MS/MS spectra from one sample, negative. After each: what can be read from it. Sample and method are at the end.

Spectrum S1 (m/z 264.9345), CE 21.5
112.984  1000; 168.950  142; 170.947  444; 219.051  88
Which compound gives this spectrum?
Reads as inorganic or metal-containing ion. Estimated probability 0.80. Retention time: 26.5 min.

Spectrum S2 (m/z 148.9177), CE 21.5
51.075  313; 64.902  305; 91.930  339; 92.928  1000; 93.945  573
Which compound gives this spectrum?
Reads as inorganic or metal-containing ion. This scan alone may not settle the call. Estimated probability 0.78. The spectrum may be mixed. Retention time: 26.5 min.

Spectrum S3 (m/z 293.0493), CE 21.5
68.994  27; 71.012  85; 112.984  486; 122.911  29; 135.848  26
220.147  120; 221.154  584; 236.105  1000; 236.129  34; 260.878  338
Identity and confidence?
Reads as inorganic or metal-containing ion. Estimated probability 0.80. The spectrum may be mixed. Retention time: 26.5 min.

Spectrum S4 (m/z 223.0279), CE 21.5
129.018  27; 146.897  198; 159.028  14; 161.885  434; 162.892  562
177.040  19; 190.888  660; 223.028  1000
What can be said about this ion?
Reads as inorganic or metal-containing ion. Estimated probability 0.80. The spectrum may be mixed. Retention time: 26.5 min.

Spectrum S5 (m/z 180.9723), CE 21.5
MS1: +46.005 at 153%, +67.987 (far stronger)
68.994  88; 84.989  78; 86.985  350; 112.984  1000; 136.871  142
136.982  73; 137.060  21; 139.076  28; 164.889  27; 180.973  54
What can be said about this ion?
Reads as inorganic or metal-containing ion. Estimated probability 0.80. Retention time: 26.5 min.

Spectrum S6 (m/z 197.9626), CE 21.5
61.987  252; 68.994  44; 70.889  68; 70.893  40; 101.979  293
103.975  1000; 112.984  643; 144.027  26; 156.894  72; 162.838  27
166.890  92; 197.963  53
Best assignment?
Reads as inorganic or metal-containing ion. Estimated probability 0.80. Retention time: 26.5 min.

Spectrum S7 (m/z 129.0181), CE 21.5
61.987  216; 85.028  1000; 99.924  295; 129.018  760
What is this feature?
Reads as inorganic or metal-containing ion. This scan alone may not settle the call. Estimated probability 0.78. The spectrum may be mixed. Retention time: 26.5 min.

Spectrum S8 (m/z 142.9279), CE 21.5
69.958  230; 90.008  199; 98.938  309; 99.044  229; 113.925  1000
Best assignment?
Reads as inorganic or metal-containing ion. Estimated probability 0.80. The spectrum may be mixed. Retention time: 26.5 min.

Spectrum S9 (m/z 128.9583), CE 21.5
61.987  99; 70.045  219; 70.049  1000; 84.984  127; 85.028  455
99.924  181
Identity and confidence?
Reads as inorganic or metal-containing ion. This scan alone may not settle the call. Estimated probability 0.78. The spectrum may be mixed. Retention time: 26.5 min.

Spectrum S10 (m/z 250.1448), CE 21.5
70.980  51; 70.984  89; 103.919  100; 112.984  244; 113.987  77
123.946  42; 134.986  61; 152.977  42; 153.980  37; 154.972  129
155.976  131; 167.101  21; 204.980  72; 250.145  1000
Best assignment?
Reads as inorganic or metal-containing ion. Estimated probability 0.80. The spectrum may be mixed. Retention time: 26.5 min.

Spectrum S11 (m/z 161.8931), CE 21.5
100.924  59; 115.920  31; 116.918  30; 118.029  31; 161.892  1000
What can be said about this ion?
Reads as inorganic or metal-containing ion. Estimated probability 0.80. The spectrum may be mixed. Retention time: 26.5 min.

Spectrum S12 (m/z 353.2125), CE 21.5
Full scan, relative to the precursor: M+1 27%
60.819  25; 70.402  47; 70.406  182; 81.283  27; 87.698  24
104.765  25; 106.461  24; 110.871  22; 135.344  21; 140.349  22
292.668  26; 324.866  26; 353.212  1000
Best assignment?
Best ion formula, uncertain: C23H29O3-. This scan alone may not settle the call. Retention time: 26.5 min.

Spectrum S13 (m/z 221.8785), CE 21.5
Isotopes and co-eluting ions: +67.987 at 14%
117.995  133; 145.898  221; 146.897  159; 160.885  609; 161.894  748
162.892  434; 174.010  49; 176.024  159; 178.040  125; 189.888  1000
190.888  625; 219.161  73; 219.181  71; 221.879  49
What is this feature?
Reads as inorganic or metal-containing ion. Estimated probability 0.80. Retention time: 26.6 min.

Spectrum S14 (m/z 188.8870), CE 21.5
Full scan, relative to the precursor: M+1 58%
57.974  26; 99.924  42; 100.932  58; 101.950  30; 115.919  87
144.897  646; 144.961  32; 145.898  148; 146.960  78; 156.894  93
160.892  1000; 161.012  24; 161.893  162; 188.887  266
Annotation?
Reads as inorganic or metal-containing ion. Estimated probability 0.80. Retention time: 26.6 min.

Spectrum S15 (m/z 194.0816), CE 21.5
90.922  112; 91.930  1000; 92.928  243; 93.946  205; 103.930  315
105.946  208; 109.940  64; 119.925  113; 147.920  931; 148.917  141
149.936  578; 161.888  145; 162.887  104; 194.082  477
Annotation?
Reads as inorganic or metal-containing ion. Estimated probability 0.80. The spectrum may be mixed. Retention time: 26.6 min.

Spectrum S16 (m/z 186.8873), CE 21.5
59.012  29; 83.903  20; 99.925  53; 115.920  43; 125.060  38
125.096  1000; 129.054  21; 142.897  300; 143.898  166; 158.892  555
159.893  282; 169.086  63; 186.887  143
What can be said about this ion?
Reads as inorganic or metal-containing ion. Estimated probability 0.80. The spectrum may be mixed. Retention time: 26.6 min.

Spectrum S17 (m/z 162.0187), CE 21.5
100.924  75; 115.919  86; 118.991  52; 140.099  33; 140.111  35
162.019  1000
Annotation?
Reads as inorganic or metal-containing ion. This scan alone may not settle the call. Estimated probability 0.78. The spectrum may be mixed. Retention time: 26.6 min.

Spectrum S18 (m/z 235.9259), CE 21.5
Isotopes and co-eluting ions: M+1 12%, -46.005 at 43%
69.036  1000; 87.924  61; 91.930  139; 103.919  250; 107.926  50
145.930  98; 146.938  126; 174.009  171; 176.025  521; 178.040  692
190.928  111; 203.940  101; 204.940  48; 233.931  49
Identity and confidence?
Reads as inorganic or metal-containing ion. This scan alone may not settle the call. Estimated probability 0.78. Retention time: 26.6 min.

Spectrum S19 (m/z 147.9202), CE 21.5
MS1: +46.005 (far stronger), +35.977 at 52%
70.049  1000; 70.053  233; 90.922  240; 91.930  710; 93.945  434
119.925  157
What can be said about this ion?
Reads as inorganic or metal-containing ion. Estimated probability 0.80. Retention time: 26.6 min.

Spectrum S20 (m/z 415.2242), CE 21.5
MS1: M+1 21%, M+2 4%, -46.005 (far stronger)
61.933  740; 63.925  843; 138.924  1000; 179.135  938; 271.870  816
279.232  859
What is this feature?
Best ion formula, uncertain: C23H31N2O5-. This ion alone may not settle the call. Much of the strong signal is not assigned to this ion. Retention time: 26.6 min.

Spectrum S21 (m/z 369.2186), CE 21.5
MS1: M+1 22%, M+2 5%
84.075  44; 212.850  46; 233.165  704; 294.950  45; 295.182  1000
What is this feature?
Best ion formula, uncertain: C22H29N2O3-. Estimated probability 0.69. Retention time: 26.6 min.
Annotated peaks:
  295.182: C19H23N2O-
  233.165: C14H21N2O-

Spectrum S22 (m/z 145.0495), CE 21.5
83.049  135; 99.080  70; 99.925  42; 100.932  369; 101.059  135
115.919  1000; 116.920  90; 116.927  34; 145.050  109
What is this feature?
Reads as inorganic or metal-containing ion. Estimated probability 0.80. The spectrum may be mixed. Retention time: 26.7 min.

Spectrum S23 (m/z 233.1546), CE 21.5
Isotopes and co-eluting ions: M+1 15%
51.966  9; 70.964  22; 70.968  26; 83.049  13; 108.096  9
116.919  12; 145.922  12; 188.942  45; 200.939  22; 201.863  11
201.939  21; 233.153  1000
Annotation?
Reads as inorganic or metal-containing ion. Estimated probability 0.80. Retention time: 26.7 min.

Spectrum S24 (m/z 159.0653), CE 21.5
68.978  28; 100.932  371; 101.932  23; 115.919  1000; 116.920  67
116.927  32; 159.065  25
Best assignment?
Reads as inorganic or metal-containing ion. Estimated probability 0.80. The spectrum may be mixed. Retention time: 26.7 min.

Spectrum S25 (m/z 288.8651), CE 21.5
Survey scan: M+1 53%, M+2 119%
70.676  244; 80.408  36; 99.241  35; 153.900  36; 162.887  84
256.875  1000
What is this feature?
Reads as inorganic or metal-containing ion. This scan alone may not settle the call. Estimated probability 0.78. Retention time: 26.7 min.

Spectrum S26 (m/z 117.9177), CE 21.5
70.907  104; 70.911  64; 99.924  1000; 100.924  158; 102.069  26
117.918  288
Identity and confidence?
Reads as inorganic or metal-containing ion. Estimated probability 0.80. The spectrum may be mixed. Retention time: 26.7 min.

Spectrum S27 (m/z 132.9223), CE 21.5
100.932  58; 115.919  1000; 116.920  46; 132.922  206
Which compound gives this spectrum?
Reads as inorganic or metal-containing ion. This scan alone may not settle the call. Estimated probability 0.78. Retention time: 26.7 min.

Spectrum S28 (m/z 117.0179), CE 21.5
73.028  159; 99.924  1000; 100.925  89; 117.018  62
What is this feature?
Reads as inorganic or metal-containing ion. Estimated probability 0.80. The spectrum may be mixed. Retention time: 26.7 min.

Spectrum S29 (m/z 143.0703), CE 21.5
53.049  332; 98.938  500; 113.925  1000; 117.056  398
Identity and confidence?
Reads as inorganic or metal-containing ion. This scan alone may not settle the call. Estimated probability 0.78. The spectrum may be mixed. Retention time: 26.7 min.

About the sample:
Sample origin: Solanum lycopersicum
Mass spectrometer: Thermo Q Exactive Plus Orbitrap
Extract: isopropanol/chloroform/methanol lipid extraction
Method: C30 reversed phase, negative mode
Material: roots
Treatment: hypoxia (48 h waterlogging)
Strain: Moneymaker
Dataset: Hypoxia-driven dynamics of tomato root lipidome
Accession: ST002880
